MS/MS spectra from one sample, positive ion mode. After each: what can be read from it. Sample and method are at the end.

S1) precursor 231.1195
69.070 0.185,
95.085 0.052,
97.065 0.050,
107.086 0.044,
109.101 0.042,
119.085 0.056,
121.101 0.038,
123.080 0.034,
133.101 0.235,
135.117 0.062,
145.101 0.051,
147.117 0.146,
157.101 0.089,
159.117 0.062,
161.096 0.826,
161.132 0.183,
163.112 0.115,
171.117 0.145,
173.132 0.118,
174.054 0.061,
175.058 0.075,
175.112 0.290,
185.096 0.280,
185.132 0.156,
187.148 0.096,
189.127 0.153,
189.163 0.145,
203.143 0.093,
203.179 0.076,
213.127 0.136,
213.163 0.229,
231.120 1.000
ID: Low-mass fragments fit 173.132 C13H17+, 171.117 C13H15+, 159.117 C12H15+, 157.101 C12H13+, 147.117 C11H15+, 145.101 C11H13+, 133.101 C10H13+, 119.085 C9H11+, 107.086 C8H11+, 95.085 C7H11+, 69.070 C5H9+. No confident formula. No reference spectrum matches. RT = 17.4 min

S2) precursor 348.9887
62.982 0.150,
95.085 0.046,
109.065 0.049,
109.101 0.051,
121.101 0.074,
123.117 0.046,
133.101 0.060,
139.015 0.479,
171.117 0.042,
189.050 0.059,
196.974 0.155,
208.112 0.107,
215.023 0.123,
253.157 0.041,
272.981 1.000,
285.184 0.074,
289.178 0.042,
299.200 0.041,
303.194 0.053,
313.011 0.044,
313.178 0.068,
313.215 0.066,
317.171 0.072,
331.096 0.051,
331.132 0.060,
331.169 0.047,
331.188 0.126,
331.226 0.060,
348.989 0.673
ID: [M+Na]+ of C9H18Cl3O4P; probably Tris(1-chloro-2-propyl)phosphate, CC(CCl)OP(=O)(OC(C)CCl)OC(C)CCl or a near isomer. Likely class: Organic phosphoric acids and derivatives. Estimated probability 0.81. RT = 17.4 min.
Assigned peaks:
- 95.085 C7H11+
- 109.065 C7H9O+
- 109.101 C8H13+
- 121.101 C9H13+
- 123.117 C9H15+
- 348.989 C9H18Cl3NaO4P+ (precursor)
Structure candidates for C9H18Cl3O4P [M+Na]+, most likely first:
- Tris(1-chloro-2-propyl)phosphate, CC(CCl)OP(=O)(OC(C)CCl)OC(C)CCl: 36%
- Tris(3-chloropropyl) phosphate, O=P(OCCCCl)(OCCCCl)OCCCCl: 7%
- Tris(2-chloropropyl) phosphate, CC(Cl)COP(=O)(OCC(C)Cl)OCC(C)Cl: 5%
- not listed: 52%

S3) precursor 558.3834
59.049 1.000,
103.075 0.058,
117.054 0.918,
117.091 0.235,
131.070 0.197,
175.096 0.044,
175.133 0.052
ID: C26H56NO11+; most likely C26H52O11 as [M+NH4]+. No structure assigned. Estimated probability 0.86. RT = 17.5 min.
Assigned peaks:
- 59.049 C3H7O+
- 103.075 C5H11O2+
- 117.054 C5H9O3+
- 117.091 C6H13O2+
- 131.070 C6H11O3+
- 175.096 C8H15O4+
- 175.133 C9H19O3+
Structure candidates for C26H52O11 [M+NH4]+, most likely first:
- CC(O)COC(C)COC(C)COC(C)COC(C)COC(C)COC(C)COC(C)COCC(=O)O (in silico): 11%
- CC(CO)OCC(C)OCC(C)OCC(C)OCC(C)OCC(C)OCC(C)OCC(C)OCC(=O)O (in silico): 3%
- not listed: 86%

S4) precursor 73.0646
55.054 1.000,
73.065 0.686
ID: C4H9O+; most likely C4H8O as [M+H]+. No structure assigned. Likely class: Organooxygen compounds. Estimated probability 0.95. RT = 17.4 min.
Assigned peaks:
- 55.054 C4H7+ (loss of H2O)
- 73.065 C4H9O+ (precursor)
Structure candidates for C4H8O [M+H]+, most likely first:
- Butanone, CCC(C)=O: 47%
- 2-methylpropanal, CC(C)C=O: 11%
- not listed: 42%

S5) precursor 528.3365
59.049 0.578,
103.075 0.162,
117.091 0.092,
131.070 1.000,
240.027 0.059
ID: C24H50NO11+; most likely C24H46O11 as [M+NH4]+. No structure assigned. Estimated probability 0.88. RT = 17.4 min.
Assigned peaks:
- 59.049 C3H7O+
- 103.075 C5H11O2+
- 117.091 C6H13O2+
- 131.070 C6H11O3+

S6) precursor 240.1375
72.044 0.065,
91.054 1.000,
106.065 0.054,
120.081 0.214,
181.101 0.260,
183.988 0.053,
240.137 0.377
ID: Tentatively N,N-dibenzylacetamide, CC(=O)N(Cc1ccccc1)Cc1ccccc1 (C16H17NO, [M+H]+). Likely class: Benzene and substituted derivatives. Estimated probability 0.59. RT = 17.5 min.
Assigned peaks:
- 72.044 C3H6NO+
- 91.054 C7H7+
- 106.065 C7H8N+
- 120.081 C8H10N+
- 181.101 C14H13+ (loss of C2H5NO)
- 240.137 C16H18NO+ (precursor)
Structure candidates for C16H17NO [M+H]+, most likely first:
- N,N-dibenzylacetamide, CC(=O)N(Cc1ccccc1)Cc1ccccc1: 59%
- not listed: 41%

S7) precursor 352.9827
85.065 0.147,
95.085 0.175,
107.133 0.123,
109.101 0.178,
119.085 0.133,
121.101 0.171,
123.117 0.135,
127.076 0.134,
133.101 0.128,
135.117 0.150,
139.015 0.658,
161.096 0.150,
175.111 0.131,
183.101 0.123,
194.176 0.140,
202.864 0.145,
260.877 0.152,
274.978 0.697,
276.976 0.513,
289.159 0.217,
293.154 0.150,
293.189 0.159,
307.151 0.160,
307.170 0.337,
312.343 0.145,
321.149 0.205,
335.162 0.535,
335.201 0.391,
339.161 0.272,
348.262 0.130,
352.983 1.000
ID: Likely inorganic or metal-containing ion. A better scan would help confirm this. Estimated probability 0.78. RT = 17.4 min

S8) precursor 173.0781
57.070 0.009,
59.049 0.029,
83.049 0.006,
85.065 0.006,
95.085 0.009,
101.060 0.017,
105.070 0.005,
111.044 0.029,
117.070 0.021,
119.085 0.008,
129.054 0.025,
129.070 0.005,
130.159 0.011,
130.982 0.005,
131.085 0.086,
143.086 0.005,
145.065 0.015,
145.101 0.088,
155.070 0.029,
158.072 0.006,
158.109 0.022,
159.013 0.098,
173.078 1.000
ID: Ion formula probably C6H14NaO4+. Another ion of the same compound would help confirm this. RT = 17.5 min

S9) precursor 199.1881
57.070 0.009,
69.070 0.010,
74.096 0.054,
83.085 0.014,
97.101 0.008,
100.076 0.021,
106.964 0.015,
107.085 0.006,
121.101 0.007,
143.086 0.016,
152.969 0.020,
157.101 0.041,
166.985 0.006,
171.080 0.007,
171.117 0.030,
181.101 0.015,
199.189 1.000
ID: Low-mass fragments fit 74.096 C4H12N+. No confident formula. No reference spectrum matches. RT = 17.5 min

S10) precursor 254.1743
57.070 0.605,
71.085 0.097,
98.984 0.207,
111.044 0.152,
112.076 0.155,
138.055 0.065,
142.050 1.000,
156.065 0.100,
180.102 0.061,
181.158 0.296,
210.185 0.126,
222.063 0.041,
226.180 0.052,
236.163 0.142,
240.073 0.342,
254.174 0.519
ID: C14H24NO3+; most likely C14H23NO3 as [M+H]+. No structure assigned. Estimated probability 0.72. RT = 17.5 min.
Assigned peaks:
- 57.070 C4H9+
- 71.085 C5H11+
- 111.044 C6H7O2+
- 112.076 C6H10NO+
- 138.055 C7H8NO2+
- 142.050 C6H8NO3+
- 156.065 C7H10NO3+ (loss of C7H14)
- 180.102 C10H14NO2+ (loss of C4H10O)
- 181.158 C12H21O+ (loss of C2H3NO2)
- 210.185 C13H24NO+ (loss of CO2)
- 226.180 C13H24NO2+ (loss of CO)
- 236.163 C14H22NO2+ (loss of H2O)
- 254.174 C14H24NO3+ (precursor)

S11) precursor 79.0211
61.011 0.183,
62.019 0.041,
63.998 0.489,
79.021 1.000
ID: C2H6OS, seen as [M+H]+; assigned to Dimethyl sulfoxide, C[S+](C)[O-]. Estimated probability 0.90. RT = 17.4 min.
Assigned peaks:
- 61.011 C2H5S+ (loss of H2O)
- 79.021 C2H7OS+ (precursor)
Structure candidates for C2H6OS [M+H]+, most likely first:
- Dimethyl sulfoxide, C[S+](C)[O-]: 90%
- not listed: 10%

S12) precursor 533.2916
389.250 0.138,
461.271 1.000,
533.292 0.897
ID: C24H46NaO11+; most likely C24H46O11 as [M+Na]+. No structure assigned. Estimated probability 0.75. RT = 17.4 min.
Assigned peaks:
- 389.250 C18H38NaO7+
- 461.271 C21H42NaO9+ (loss of C3H4O2)
- 533.292 C24H46NaO11+ (precursor)

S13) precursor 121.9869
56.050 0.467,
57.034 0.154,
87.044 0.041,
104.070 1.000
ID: Likely inorganic or metal-containing ion. A better scan would help confirm this. Estimated probability 0.76. RT = 17.5 min

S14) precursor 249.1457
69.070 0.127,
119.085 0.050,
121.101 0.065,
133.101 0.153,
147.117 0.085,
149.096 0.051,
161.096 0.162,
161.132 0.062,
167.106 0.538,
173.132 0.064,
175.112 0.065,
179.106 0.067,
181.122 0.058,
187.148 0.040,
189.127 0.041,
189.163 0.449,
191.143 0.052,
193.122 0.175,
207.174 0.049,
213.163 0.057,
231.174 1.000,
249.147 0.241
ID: Ion formula probably C13H22NaO3+. RT = 17.4 min

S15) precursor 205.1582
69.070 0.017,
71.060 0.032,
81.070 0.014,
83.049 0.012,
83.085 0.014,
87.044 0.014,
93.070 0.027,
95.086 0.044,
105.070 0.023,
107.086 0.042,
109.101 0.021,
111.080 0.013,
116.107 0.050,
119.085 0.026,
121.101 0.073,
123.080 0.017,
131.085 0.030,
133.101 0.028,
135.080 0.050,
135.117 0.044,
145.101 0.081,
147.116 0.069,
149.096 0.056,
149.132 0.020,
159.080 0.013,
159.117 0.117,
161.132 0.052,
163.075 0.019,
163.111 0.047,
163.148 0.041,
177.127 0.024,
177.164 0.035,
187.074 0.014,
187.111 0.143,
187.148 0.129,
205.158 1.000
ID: Composition C14H21O+; not identified further. Estimated probability 1.00. RT = 17.5 min.
Assigned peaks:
- 69.070 C5H9+
- 81.070 C6H9+
- 83.049 C5H7O+
- 83.085 C6H11+
- 93.070 C7H9+
- 95.086 C7H11+
- 105.070 C8H9+
- 107.086 C8H11+ (loss of C6H10O)
- 109.101 C8H13+ (loss of C6H8O)
- 111.080 C7H11O+ (loss of C7H10)
- 119.085 C9H11+ (loss of C5H10O)
- 121.101 C9H13+ (loss of C5H8O)
- 123.080 C8H11O+ (loss of C6H10)
- 131.085 C10H11+ (loss of C4H10O)
- 133.101 C10H13+ (loss of C4H8O)
- 135.080 C9H11O+ (loss of C5H10)
- 135.117 C10H15+ (loss of C4H6O)
- 145.101 C11H13+ (loss of C3H8O)
- 147.116 C11H15+ (loss of C3H6O)
- 149.096 C10H13O+ (loss of C4H8)
- 149.132 C11H17+ (loss of C3H4O)
- 159.117 C12H15+ (loss of C2H6O)
- 161.132 C12H17+ (loss of C2H4O)
- 163.111 C11H15O+ (loss of C3H6)
- 163.148 C12H19+ (loss of C2H2O)
- 177.127 C12H17O+ (loss of C2H4)
- 177.164 C13H21+ (loss of CO)
- 187.148 C14H19+ (loss of H2O)
- 205.158 C14H21O+ (precursor)

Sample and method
MS platform: Q Exactive HF
Extract: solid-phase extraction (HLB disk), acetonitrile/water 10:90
Setting: river, Luxembourg monitoring
Method: LC-HRMS Q Exactive HF, positive mode
Material: river surface water
Data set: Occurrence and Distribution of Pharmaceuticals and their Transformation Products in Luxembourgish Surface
